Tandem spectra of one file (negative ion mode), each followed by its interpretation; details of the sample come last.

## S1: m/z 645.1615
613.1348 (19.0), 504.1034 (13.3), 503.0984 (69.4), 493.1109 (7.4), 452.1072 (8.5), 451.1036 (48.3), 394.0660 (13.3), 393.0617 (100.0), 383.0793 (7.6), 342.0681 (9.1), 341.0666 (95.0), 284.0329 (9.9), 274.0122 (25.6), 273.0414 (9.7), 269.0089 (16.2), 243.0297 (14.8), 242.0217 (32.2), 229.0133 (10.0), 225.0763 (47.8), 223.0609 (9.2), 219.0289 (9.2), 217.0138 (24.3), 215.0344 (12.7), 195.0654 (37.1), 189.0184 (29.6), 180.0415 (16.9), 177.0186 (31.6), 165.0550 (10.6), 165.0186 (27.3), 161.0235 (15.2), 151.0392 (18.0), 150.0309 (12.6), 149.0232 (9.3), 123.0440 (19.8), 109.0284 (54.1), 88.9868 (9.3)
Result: Ion formula probably C34H29O13-. (p = 0.77). Energy setting: 27.5.
Assigned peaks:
- 613.1348 C33H25O12- loss of CH4O
- 503.0984 C27H19O10- loss of C7H10O3
- 451.1036 C24H19O9- loss of C10H10O4
- 393.0617 C21H13O8-
- 341.0666 C18H13O7-
- 273.0414 C14H9O6-
- 243.0297 C13H7O5-
- 225.0763 C11H13O5-
- 223.0609 C11H11O5-
- 215.0344 C12H7O4-
- 195.0654 C10H11O4-
- 177.0186 C9H5O4-
- 165.0550 C9H9O3-
- 165.0186 C8H5O4-
- 161.0235 C9H5O3-
- 151.0392 C8H7O3-

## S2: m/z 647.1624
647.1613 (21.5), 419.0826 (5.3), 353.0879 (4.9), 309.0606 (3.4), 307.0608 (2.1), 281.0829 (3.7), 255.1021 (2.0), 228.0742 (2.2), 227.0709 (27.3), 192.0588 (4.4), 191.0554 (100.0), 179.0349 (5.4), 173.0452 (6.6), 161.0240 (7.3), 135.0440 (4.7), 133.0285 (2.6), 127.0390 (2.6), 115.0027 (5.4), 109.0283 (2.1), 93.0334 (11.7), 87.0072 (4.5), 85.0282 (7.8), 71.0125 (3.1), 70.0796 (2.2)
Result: Ranked ion formulas (unconfirmed): C31H27N4O12-, score 0.09. Energy setting: 27.5.

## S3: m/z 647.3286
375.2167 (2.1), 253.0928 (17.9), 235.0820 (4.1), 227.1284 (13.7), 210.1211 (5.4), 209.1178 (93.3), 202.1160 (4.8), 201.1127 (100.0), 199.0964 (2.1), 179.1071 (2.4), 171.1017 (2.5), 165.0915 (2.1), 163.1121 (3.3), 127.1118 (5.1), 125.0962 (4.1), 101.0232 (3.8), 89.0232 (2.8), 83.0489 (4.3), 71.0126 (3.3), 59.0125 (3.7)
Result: Likely formula C31H52O14 ([M-H]-, ion C31H51O14-). (p = 0.84). Energy setting: 27.5.
Assigned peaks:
- 253.0928 C9H17O8-
- 235.0820 C9H15O7-
- 227.1284 C12H19O4-
- 209.1178 C12H17O3-
- 201.1127 C10H17O4-

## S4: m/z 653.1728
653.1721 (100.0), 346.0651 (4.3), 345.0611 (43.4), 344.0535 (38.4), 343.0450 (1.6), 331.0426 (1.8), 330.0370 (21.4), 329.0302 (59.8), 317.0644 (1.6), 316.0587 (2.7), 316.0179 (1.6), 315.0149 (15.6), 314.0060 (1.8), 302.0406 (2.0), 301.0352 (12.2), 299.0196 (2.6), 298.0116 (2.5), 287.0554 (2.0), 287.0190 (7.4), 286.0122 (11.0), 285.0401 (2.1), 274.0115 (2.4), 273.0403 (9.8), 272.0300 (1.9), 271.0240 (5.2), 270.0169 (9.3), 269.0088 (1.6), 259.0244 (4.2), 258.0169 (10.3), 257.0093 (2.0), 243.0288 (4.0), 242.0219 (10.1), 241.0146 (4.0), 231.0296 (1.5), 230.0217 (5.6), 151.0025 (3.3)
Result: Tentatively COc1cc(-c2oc3cc(O)cc(O)c3c(=O)c2OC2OC(COC3OC(C)C(O)C(O)C3O)C(O)C(O)C2O)cc(OC)c1O or a related isomer (C29H34O17, [M-H]-). Class: Flavonoids. (p = 0.52). Energy setting: 27.5.
Ranked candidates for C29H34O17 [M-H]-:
- COc1cc(-c2oc3cc(O)cc(O)c3c(=O)c2OC2OC(COC3OC(C)C(O)C(O)C3O)C(O)C(O)C2O)cc(OC)c1O 0.28
- something else 0.72
Assigned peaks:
- 653.1721 C29H33O17- precursor
- 345.0611 C17H13O8-
- 344.0535 C17H12O8-•
- 330.0370 C16H10O8-•
- 329.0302 C16H9O8-
- 301.0352 C15H9O7-
- 273.0403 C14H9O6-
- 259.0244 C13H7O6-

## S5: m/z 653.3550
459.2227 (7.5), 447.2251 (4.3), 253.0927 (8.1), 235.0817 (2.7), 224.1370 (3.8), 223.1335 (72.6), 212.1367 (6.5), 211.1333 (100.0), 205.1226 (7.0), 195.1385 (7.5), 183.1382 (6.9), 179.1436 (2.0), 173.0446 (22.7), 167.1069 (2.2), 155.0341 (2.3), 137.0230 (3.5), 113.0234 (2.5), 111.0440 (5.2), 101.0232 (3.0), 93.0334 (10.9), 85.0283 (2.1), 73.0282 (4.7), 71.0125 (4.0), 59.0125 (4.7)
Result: Likely formula C34H54O12 ([M-H]-, ion C34H53O12-). (p = 0.73). Energy setting: 27.5.
Assigned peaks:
- 459.2227 C22H35O10- loss of C12H18O2
- 447.2251 C21H35O10-
- 253.0927 C9H17O8-
- 223.1335 C13H19O3-
- 211.1333 C12H19O3-
- 205.1226 C13H17O2-
- 195.1385 C12H19O2-
- 183.1382 C11H19O2-
- 173.0446 C7H9O5-

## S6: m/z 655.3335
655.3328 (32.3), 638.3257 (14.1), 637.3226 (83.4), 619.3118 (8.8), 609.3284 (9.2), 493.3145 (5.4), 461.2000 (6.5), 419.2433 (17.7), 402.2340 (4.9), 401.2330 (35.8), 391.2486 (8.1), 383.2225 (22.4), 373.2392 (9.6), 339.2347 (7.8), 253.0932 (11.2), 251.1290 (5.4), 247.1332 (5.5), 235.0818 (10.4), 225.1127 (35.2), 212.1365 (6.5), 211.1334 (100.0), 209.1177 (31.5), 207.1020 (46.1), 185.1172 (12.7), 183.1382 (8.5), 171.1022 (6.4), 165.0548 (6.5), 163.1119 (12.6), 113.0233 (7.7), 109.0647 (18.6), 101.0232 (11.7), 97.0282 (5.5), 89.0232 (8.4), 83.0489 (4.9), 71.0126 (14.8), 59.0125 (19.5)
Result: Ion formula probably C33H51O13-. (p = 0.81). Energy setting: 27.5.
Assigned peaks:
- 655.3328 C33H51O13- precursor
- 637.3226 C33H49O12- loss of H2O
- 619.3118 C33H47O11- loss of 2 H2O
- 609.3284 C32H49O11- loss of CH2O2
- 419.2433 C24H35O6-
- 401.2330 C24H33O5-
- 391.2486 C23H35O5-
- 383.2225 C24H31O4-
- 373.2392 C23H33O4-
- 253.0932 C9H17O8-
- 251.1290 C14H19O4-
- 247.1332 C15H19O3-
- 235.0818 C9H15O7-
- 225.1127 C12H17O4-
- 211.1334 C12H19O3-
- 209.1177 C12H17O3-
- 207.1020 C12H15O3-
- 183.1382 C11H19O2-
- 171.1022 C9H15O3-
- 165.0548 C9H9O3-
- 163.1119 C11H15O-

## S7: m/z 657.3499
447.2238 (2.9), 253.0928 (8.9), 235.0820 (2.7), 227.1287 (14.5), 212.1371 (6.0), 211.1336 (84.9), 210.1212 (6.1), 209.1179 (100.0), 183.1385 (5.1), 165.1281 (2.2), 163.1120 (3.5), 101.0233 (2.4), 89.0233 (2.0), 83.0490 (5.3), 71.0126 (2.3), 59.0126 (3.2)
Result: Likely formula C33H54O13 ([M-H]-, ion C33H53O13-). (p = 0.73). Energy setting: 27.5.
Assigned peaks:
- 253.0928 C9H17O8-
- 227.1287 C12H19O4-
- 211.1336 C12H19O3-
- 209.1179 C12H17O3-
- 183.1385 C11H19O2-

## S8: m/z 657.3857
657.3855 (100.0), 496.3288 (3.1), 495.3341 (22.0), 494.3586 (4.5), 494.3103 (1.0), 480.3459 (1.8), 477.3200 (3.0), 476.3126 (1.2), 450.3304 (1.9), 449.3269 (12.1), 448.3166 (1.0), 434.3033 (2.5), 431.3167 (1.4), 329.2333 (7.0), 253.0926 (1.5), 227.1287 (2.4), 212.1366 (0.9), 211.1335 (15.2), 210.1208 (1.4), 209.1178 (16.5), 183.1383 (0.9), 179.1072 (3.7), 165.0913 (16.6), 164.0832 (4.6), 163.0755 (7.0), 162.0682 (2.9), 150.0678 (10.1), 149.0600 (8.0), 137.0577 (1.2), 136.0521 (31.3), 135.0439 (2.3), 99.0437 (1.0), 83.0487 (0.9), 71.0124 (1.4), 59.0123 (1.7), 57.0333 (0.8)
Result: Likely formula C34H58O12 ([M-H]-, ion C34H57O12-). (p = 0.74). Energy setting: 27.5.
Assigned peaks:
- 657.3855 C34H57O12- precursor
- 495.3341 C28H47O7- loss of C6H10O5
- 449.3269 C27H45O5-
- 431.3167 C27H43O4-
- 329.2333 C18H33O5-
- 253.0926 C9H17O8-
- 227.1287 C12H19O4-
- 211.1335 C12H19O3-
- 209.1178 C12H17O3-
- 179.1072 C11H15O2-
- 165.0913 C10H13O2-
- 163.0755 C10H11O2-
- 150.0678 C9H10O2-•
- 149.0600 C9H9O2-
- 136.0521 C8H8O2-•

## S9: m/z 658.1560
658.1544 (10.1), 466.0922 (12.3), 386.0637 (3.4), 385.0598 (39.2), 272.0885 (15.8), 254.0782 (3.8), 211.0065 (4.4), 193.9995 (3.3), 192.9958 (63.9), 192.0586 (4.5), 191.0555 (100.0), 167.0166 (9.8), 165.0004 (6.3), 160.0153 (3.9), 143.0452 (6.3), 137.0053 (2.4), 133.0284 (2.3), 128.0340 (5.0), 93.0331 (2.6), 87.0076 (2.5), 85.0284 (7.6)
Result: Ion formula probably C26H32N3O15S-. (p = 0.66). Energy setting: 27.5.
Ranked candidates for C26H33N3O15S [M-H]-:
- NC(CCC(=O)NC(CSc1cc(C=CC(=O)OC2CC(O)(C(=O)O)CC(O)C2O)cc(O)c1O)C(=O)NCC(=O)O)C(=O)O (in silico) 0.10
- NC(CCC(=O)NC(CSc1c(C=CC(=O)OC2CC(O)(C(=O)O)CC(O)C2O)ccc(O)c1O)C(=O)NCC(=O)O)C(=O)O (in silico) 0.06
- something else 0.84
Assigned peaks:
- 658.1544 C26H32N3O15S- precursor
- 466.0922 C19H20N3O9S- loss of C7H12O6
- 385.0598 C16H17O9S-
- 272.0885 C10H14N3O6-
- 211.0065 C9H7O4S-
- 192.9958 C9H5O3S-
- 191.0555 C7H11O6-
- 167.0166 C8H7O2S-

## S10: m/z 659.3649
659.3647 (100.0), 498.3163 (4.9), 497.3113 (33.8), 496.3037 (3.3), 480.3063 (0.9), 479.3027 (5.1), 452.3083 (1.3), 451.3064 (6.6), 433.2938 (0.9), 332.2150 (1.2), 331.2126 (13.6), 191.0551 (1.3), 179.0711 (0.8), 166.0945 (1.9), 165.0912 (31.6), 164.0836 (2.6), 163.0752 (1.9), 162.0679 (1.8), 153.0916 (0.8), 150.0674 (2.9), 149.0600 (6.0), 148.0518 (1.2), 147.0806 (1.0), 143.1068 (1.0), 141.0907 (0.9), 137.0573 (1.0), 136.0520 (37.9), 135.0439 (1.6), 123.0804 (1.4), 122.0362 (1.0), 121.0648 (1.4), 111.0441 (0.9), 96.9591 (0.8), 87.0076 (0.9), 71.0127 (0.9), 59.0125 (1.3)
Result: Mass differences fit C6H10O5 to 497.3113, C6H12O6 to 479.3027. Energy setting: 27.5.

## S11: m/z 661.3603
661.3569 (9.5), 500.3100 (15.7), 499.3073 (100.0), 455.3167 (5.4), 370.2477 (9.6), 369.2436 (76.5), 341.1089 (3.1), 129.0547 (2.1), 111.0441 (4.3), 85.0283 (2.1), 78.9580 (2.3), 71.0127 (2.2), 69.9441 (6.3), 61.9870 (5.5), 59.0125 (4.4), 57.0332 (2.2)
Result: Ion formula probably C36H53O11-. (p = 0.56). Energy setting: 27.5.
Assigned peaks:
- 661.3569 C36H53O11- precursor
- 499.3073 C30H43O6- loss of C6H10O5
- 455.3167 C29H43O4-
- 369.2436 C24H33O3-

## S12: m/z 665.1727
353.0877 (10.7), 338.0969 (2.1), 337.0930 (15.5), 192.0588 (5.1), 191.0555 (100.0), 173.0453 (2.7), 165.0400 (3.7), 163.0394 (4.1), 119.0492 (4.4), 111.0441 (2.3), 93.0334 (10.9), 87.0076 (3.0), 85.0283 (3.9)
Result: Likely formula C30H34O17 ([M-H]-, ion C30H33O17-). (p = 0.80). Energy setting: 27.5.
Assigned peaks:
- 353.0877 C16H17O9-
- 337.0930 C16H17O8-
- 191.0555 C7H11O6-
- 163.0394 C9H7O3-

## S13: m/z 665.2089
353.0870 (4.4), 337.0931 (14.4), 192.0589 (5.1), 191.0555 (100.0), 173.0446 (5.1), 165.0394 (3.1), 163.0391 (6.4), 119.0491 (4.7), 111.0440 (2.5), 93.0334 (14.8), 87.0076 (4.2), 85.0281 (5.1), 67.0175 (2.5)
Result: Ranked ion formulas (unconfirmed): C32H33N4O12-, score 0.08. Energy setting: 27.5.

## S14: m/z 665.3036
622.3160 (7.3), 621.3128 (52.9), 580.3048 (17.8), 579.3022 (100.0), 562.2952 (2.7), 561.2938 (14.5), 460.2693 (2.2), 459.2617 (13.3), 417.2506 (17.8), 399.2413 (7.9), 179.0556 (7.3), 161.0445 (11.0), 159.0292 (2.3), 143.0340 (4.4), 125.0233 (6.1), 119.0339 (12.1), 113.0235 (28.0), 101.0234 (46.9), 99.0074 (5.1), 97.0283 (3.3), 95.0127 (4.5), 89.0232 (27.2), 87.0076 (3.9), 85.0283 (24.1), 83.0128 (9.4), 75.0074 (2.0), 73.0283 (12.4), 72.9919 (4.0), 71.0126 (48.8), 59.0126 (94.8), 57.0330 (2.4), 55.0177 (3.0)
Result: Mass differences fit CO2 to 621.3128, C3H2O3 to 579.3022. Energy setting: 27.5.

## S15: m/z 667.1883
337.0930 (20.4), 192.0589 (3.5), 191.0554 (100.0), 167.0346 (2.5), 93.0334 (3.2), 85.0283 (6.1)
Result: Ranked ion formulas (unconfirmed): C31H31N4O13-, score 0.08. Energy setting: 27.5.

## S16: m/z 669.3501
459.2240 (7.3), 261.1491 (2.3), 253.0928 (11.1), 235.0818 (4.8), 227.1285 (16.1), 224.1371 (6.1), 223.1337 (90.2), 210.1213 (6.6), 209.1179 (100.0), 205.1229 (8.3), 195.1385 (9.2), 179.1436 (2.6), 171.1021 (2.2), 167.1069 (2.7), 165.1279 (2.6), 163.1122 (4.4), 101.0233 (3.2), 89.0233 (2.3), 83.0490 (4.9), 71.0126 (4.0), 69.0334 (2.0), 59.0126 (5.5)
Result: Ion formula probably C34H53O13-. (p = 0.56). Energy setting: 27.5.
Assigned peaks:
- 459.2240 C22H35O10-
- 253.0928 C9H17O8-
- 235.0818 C9H15O7-
- 227.1285 C12H19O4-
- 223.1337 C13H19O3-
- 209.1179 C12H17O3-
- 205.1229 C13H17O2-
- 195.1385 C12H19O2-
- 163.1122 C11H15O-

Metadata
Species named by the depositors: Kadsura longipedunculata
Mass spectrometer: Q Exactive
Study: Reference metabolome of Kadsura longipedunculata, several tissues, redundant spectra removed
